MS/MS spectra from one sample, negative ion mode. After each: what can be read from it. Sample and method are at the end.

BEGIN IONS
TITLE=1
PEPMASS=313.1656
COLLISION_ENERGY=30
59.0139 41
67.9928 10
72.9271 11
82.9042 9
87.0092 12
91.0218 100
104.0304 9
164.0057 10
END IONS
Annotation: Best ion formula, uncertain: C16H25O6-. This scan alone may not settle the call. Much of the strong signal is not assigned to this ion. The spectrum may be mixed. tR 19.0 min.

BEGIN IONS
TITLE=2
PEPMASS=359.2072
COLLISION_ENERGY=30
59.0138 100 C2H3O2-
87.0086 26 C3H3O3-
245.2541 15
352.8629 12
END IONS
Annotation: Best ion formula, uncertain: C18H31O7-. The spectrum may be mixed. tR 19.0 min.

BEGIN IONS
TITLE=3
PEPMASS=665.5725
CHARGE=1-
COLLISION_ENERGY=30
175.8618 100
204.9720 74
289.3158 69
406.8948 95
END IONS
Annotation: Likely inorganic or metal-containing ion. tR 19.0 min.

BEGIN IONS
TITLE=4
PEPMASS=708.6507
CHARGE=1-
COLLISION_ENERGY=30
78.9637 18
83.9202 5
88.0405 8 C3H6NO2-
123.9726 5
179.8453 5
212.9959 5
241.2176 19 C15H29O2-
253.2179 19 C16H29O2-
269.2478 7 C17H33O2-
270.2433 11 C16H32NO2-
294.8900 5
351.3613 7
379.3950 37 C26H51O-
397.3698 9 C25H49O3-
407.3940 5
424.4186 27
425.3301 6
425.3995 100 C27H53O3-
426.4063 8
432.4240 5
440.4105 8 C27H54NO3-
450.4333 9
466.4283 9
468.4423 60 C29H58NO3-
469.4485 7
480.4421 43 C30H58NO3-
481.4449 7
570.9590 5
573.0501 6
650.6249 8
692.6556 12
END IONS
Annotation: Ion C44H86NO5-, likely [M-H]- of C44H87NO5; structure open. tR 19.1 min.

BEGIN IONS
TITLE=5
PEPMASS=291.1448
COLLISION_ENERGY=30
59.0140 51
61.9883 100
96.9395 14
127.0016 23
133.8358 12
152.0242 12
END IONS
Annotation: The ion is C13H23O7-. This ion alone may not settle the call. Much of the strong signal is not assigned to this ion. The spectrum may be mixed. tR 19.1 min.

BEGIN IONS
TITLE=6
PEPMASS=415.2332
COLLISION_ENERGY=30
51.9663 20
58.9908 17
59.0137 100 C2H3O2-
87.0089 22 C3H3O3-
173.0298 18 C3H9O8-
200.0146 18
257.1364 17
286.1224 18
355.7788 20
END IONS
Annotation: Best ion formula, uncertain: C21H35O8-. The spectrum may be mixed. tR 19.1 min.

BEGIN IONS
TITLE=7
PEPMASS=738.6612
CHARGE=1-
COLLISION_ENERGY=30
173.2654 4
198.6297 5
630.6151 7
678.6393 100 C43H84NO4-
679.6460 17
END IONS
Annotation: A weak lead: Cer 43:1;O3, C43H85NO4, [M+CH3COO]-. tR 19.1 min.

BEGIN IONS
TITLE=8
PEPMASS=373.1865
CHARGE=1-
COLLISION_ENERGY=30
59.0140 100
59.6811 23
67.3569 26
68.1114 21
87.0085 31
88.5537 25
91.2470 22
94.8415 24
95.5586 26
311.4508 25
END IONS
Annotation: The ion is C18H29O8-. Much of the strong signal is not assigned to this ion. The spectrum may be mixed. tR 19.1 min.

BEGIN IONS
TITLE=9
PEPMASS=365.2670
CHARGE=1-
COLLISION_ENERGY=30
86.7818 8
188.4937 8
283.2642 100 C18H35O2-
300.2498 6
365.2724 13
END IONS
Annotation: Best ion formula, uncertain: C20H38NaO4-. This ion alone may not settle the call. tR 19.1 min.

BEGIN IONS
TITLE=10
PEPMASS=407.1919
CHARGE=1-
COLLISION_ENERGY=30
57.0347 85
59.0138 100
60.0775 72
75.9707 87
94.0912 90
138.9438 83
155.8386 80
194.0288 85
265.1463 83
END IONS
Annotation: Best ion formula, uncertain: C18H31O10-. This scan alone may not settle the call. Much of the strong signal is not assigned to this ion. tR 19.1 min.

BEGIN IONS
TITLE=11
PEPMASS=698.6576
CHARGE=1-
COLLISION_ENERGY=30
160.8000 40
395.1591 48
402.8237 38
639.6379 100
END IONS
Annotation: Likely inorganic or metal-containing ion. tR 19.1 min.

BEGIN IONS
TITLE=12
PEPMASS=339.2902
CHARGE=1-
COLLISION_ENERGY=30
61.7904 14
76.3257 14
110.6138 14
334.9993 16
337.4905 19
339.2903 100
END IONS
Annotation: Best ion formula, uncertain: C21H39O3-. This scan alone may not settle the call. The spectrum may be mixed. tR 19.1 min.

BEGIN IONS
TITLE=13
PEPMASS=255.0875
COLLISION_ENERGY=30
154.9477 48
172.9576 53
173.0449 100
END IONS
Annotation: Best ion formula, uncertain: C12H15O6-. This scan alone may not settle the call. The spectrum may be mixed. tR 19.1 min.

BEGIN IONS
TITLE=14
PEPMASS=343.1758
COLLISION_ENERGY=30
59.0140 100 C2H3O2-
155.0757 22
190.8481 24
343.1775 27 C17H27O7- (precursor)
END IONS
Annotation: Best ion formula, uncertain: C17H27O7-. The spectrum may be mixed. tR 19.1 min.

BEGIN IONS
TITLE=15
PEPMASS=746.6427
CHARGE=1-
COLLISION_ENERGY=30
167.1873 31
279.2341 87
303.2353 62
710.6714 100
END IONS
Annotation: Best ion formula, uncertain: C44H89ClNO5-. This scan alone may not settle the call. tR 19.1 min.

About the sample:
Organism: Caenorhabditis elegans
MS platform: Thermo Orbitrap ID-X Tribrid
Medium: NGM plates with OP50, 51 mM NaCl
Genotype: osm-8(dr170) mutant
Time: day 1 adult
Method: negative mode lipidomics, C18
Material: whole worms (day 1 adults)
Sample: sample source: C.Elegans tissue
Data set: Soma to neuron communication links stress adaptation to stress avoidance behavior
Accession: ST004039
